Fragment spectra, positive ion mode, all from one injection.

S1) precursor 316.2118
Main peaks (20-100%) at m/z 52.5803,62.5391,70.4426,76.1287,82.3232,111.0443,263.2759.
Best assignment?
Ion formula probably C16H30NO5+. This scan alone may not settle the call. Much of the strong signal is not assigned to this ion. Eluted at 15.7 min. Collision energy 30.

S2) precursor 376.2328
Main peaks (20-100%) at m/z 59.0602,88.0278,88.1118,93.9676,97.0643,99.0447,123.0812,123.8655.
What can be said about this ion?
Ion formula probably C18H34NO7+. This scan alone may not settle the call. Eluted at 15.7 min. Collision energy 30.

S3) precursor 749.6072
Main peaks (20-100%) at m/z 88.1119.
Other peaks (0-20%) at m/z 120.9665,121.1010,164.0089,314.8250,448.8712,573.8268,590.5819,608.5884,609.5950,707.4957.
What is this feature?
Probably PE-Cer 39:1;O3, C41H83N2O7P, as [M+H]+. The selected precursor is its M+2 isotope peak. Eluted at 15.7 min. Collision energy 30.

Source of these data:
Species: Caenorhabditis elegans
Mass spectrometer: Thermo Orbitrap ID-X Tribrid
Study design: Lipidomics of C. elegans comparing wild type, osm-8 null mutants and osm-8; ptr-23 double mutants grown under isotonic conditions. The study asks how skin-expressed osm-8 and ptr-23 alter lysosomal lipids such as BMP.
Material: whole worms (day 1 adults)
Genotype: wild type
Method: positive mode lipidomics, C18
Medium: NGM plates with OP50, 51 mM NaCl
Time: day 1 adult
Data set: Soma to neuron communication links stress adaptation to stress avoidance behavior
